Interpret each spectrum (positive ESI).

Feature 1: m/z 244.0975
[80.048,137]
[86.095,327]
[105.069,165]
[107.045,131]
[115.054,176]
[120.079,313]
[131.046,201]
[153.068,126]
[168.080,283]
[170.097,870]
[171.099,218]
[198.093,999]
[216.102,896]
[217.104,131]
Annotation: Ion formula probably C14H14NO3+. A better scan would help confirm this. tR 187 s.

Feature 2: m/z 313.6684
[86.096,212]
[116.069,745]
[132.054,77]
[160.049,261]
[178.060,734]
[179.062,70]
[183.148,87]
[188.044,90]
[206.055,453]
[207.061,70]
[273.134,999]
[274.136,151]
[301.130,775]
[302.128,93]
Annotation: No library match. No formula scored well. By mass alone: 86.096 C5H12N+. tR 187 s.

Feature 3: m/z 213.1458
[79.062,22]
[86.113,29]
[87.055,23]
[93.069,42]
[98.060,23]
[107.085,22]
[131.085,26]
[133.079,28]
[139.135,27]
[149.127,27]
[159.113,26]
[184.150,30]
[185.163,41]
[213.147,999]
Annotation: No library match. No formula scored well. Neutral losses: 3 H2O to 159.113. By mass alone: 107.085 C8H11+, 93.069 C7H9+. tR 188 s.

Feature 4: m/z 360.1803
[103.038,365] "C4H7O3+"
[156.080,198] "C11H10N+"
[168.081,187] "C12H10N+ (loss of C8H16O5)"
[258.151,224]
[270.148,501] "C17H20NO2+ (loss of C3H6O3)"
[271.153,107]
[282.149,450] "C18H20NO2+ (loss of C2H6O3)"
[296.163,142] "C19H22NO2+ (loss of CH2O2 + H2O)"
[300.160,749]
[314.173,152] "C19H24NO3+ (loss of CH2O2)"
[324.159,135] "C20H22NO3+ (loss of 2 H2O)"
[342.169,193] "C20H24NO4+ (loss of H2O)"
[358.249,272]
[360.181,999]
Annotation: C20H26NO5+; most likely C20H25NO5 as [M+H]+. No structure assigned. (p = 0.94). tR 191 s.

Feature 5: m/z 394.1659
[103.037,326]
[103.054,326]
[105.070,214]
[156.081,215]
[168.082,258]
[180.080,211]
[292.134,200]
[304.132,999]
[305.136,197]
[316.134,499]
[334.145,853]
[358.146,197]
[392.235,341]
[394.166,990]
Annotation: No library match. No formula scored well. Neutral losses: C2H4O2 to 334.145. By mass alone: 156.081 C11H10N+, 105.070 C8H9+, 103.054 C8H7+. tR 191 s.

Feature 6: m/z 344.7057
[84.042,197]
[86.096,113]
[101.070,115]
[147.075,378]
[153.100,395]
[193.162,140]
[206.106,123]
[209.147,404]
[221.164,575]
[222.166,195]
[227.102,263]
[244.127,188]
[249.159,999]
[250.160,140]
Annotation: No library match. No formula scored well. By mass alone: 101.070 C4H9N2O+, 86.096 C5H12N+. tR 193 s.

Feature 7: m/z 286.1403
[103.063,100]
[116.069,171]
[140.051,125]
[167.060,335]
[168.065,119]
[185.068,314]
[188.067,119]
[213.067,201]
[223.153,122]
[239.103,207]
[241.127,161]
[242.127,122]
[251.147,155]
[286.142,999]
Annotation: Ion formula probably C15H21NNaO3+. Another ion of the same compound would help confirm this. tR 196 s.

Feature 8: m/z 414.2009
[130.064,427] "C9H8N+"
[136.111,124] "C9H14N+"
[146.059,161] "C9H8NO+"
[169.074,352] "C11H9N2+"
[170.062,117]
[172.133,148] "C9H18NO2+"
[182.116,268] "C10H16NO2+"
[183.096,129] "C5H15N2O5+"
[188.071,367] "C11H10NO2+"
[215.080,367] "C12H11N2O2+ (loss of C10H17NO3)"
[299.129,205] "C21H17NO+•"
[368.198,224]
[386.205,333] "C21H28N3O4+ (loss of CO)"
[414.203,999] "C22H28N3O5+ (precursor)"
Annotation: Ion formula probably C22H28N3O5+. A better scan would help confirm this. (p = 0.81). tR 196 s.

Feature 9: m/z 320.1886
[116.070,579] "C5H10NO2+"
[146.069,109]
[149.025,103] "C5H9O3S+ (loss of C10H21NO)"
[166.053,885] "C5H12NO3S+ (loss of C10H18O)"
[174.060,89]
[180.178,107]
[192.077,412]
[210.186,207] "C13H24NO+ (loss of C2H6O3S)"
[220.071,278]
[256.191,999] "C14H26NO3+ (loss of CH4OS)"
[257.195,118]
[287.150,634]
[288.156,83]
[315.143,303]
Annotation: C15H30NO4S+; most likely C15H29NO4S as [M+H]+. No structure assigned. A better scan would help confirm this. (p = 0.88). tR 197 s.

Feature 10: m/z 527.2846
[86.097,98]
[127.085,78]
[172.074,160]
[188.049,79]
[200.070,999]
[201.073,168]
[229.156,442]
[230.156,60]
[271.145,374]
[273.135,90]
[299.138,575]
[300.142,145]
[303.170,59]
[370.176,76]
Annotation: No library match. No formula scored well. By mass alone: 86.097 C5H12N+. tR 197 s.

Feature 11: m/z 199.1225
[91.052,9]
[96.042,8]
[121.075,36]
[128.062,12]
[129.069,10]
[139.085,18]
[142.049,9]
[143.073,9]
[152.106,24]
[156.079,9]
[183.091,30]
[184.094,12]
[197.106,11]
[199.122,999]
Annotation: C13H15N2+; most likely C13H14N2 as [M+H]+. No structure assigned. tR 198 s.

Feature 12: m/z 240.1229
[82.026,21]
[83.036,21]
[96.044,46] "C5H6NO+ (loss of C7H12O3)"
[112.077,20]
[124.117,28]
[152.102,79]
[198.113,999] "C10H16NO3+ (loss of C2H2O)"
[199.115,64]
[208.111,22]
[212.100,26]
[238.127,52]
[240.125,122]
Annotation: C12H18NO4+; most likely C12H17NO4 as [M+H]+. No structure assigned. A better scan would help confirm this. (p = 0.77). tR 198 s.

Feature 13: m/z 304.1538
[119.072,112] "C8H9N+•"
[129.067,53]
[132.078,62]
[144.044,97] "C9H6NO+ (loss of C8H16O3)"
[171.066,123] "C11H9NO+•"
[188.145,88]
[209.165,65]
[230.080,999] "C13H12NO3+ (loss of C4H10O)"
[231.086,149]
[234.152,68]
[258.145,109]
[286.145,479]
[287.149,96]
[304.152,130] "C17H22NO4+ (precursor)"
Annotation: C17H22NO4+; most likely C17H21NO4 as [M+H]+. No structure assigned. (p = 0.83). tR 199 s.

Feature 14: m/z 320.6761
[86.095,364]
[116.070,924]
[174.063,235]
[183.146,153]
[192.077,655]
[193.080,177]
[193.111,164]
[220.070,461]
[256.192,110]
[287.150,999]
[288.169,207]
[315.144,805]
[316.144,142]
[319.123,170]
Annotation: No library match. No formula scored well. By mass alone: 116.070 C5H10NO2+, 86.095 C5H12N+. tR 199 s.

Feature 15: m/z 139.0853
[82.046,20]
[96.071,23]
[108.038,21]
[109.074,106] "C6H9N2+ (loss of CH2O)"
[110.079,45]
[121.075,309] "C7H9N2+ (loss of H2O)"
[122.022,16]
[122.057,16]
[122.079,44]
[139.086,999] "C7H11N2O+ (precursor)"
Annotation: Ion formula probably C7H11N2O+. A better scan would help confirm this. (p = 0.54). tR 201 s.

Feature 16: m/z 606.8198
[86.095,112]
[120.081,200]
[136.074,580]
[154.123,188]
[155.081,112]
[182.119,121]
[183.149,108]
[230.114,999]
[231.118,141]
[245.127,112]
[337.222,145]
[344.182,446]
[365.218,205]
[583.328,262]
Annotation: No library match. No formula scored well. By mass alone: 86.095 C5H12N+. tR 203 s.

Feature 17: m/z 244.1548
[85.065,310] "C5H9O+ (loss of C7H13NO3)"
[86.096,999] "C5H12N+ (loss of C7H10O4)"
[98.059,120] "C5H8NO+ (loss of C7H14O3)"
[109.079,100]
[120.081,478]
[121.054,80]
[132.102,416] "C6H14NO2+ (loss of C6H8O2)"
[137.071,77]
[152.097,97]
[170.154,77]
[181.098,100]
[198.153,575]
[209.153,100]
[242.185,83]
Annotation: Composition C12H22NO4+; not identified further. A better scan would help confirm this. (p = 0.96). tR 203 s.

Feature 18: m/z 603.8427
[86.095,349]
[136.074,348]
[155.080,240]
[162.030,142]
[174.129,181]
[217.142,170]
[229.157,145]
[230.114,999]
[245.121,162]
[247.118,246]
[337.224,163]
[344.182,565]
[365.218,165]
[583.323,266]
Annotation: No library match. No formula scored well. By mass alone: 86.095 C5H12N+. tR 204 s.

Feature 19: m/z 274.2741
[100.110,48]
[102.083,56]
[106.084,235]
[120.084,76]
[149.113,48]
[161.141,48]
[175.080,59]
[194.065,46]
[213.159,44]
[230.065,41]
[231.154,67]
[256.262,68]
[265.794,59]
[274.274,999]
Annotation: Composition C16H36NO2+; not identified further. tR 205 s.

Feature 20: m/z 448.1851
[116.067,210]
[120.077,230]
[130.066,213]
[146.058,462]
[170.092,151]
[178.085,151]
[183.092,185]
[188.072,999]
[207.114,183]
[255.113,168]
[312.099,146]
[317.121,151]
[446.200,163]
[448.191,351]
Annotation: Ion formula probably C25H26N3O5+. A better scan would help confirm this. tR 207 s.

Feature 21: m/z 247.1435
[111.112,76]
[121.082,58]
[129.128,49]
[130.070,54]
[131.057,99]
[132.066,86] "C8H8N2+•"
[145.076,145] "C9H9N2+ (loss of C5H10O2)"
[159.091,173] "C10H11N2+ (loss of C4H8O2)"
[200.063,62]
[201.138,474] "C13H17N2+ (loss of CH2O2)"
[202.138,107]
[206.115,58] "C12H16NO2+ (loss of C2H3N)"
[207.080,50]
[247.142,999] "C14H19N2O2+ (precursor)"
Annotation: Ion formula probably C14H19N2O2+. (p = 0.84). tR 208 s.

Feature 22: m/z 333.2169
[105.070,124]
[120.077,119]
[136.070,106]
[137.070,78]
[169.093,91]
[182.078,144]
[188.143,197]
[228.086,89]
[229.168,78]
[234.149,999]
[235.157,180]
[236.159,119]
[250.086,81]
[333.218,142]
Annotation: Ion formula probably C19H29N2O3+. A better scan would help confirm this. tR 208 s.

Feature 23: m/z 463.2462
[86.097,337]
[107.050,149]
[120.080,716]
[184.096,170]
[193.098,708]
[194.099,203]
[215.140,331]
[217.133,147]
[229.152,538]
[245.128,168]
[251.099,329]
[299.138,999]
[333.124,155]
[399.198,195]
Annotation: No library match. No formula scored well. By mass alone: 120.080 C8H10N+, 107.050 C7H7O+. tR 208 s.

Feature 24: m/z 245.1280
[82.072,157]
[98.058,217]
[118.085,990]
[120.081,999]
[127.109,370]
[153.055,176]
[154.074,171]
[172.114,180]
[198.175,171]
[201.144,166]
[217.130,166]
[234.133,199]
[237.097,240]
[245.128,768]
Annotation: C14H17N2O2+; most likely C14H16N2O2 as [M+H]+. No structure assigned. tR 209 s.

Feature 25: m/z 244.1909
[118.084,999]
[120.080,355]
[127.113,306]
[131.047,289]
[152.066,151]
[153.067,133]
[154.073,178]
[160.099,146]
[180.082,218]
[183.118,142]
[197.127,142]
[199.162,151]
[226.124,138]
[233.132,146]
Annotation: C13H26NO3+; most likely C13H25NO3 as [M+H]+. No structure assigned. Some main peaks are unassigned, so the spectrum may be mixed. tR 210 s.

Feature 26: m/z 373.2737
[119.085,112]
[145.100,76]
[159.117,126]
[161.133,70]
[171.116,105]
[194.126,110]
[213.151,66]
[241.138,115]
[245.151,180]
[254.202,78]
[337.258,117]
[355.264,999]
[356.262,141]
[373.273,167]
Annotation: Composition C24H37O3+; not identified further. tR 211 s.

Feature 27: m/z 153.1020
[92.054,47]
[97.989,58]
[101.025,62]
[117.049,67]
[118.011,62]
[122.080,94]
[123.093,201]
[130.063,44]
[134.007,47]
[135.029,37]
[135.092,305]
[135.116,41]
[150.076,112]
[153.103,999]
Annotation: C8H13N2O+; most likely C8H12N2O as [M+H]+. No structure assigned. tR 211 s.

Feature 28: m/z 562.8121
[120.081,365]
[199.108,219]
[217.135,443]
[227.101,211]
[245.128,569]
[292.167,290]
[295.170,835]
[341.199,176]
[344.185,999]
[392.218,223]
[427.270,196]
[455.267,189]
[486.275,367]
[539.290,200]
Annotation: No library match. No formula scored well. By mass alone: 120.081 C8H10N+. tR 211 s.

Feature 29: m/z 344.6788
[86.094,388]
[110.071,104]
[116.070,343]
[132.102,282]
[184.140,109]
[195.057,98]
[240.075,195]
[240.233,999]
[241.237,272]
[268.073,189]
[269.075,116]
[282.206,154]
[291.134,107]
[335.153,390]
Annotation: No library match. No formula scored well. By mass alone: 116.070 C5H10NO2+. tR 211 s.

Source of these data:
Species: Citrobacter freundii
Acquired on: maXis 4G
Sample: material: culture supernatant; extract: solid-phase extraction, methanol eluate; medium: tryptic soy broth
Project: AMG Bloom Attack
Keywords: bacteria, cultures, bloom
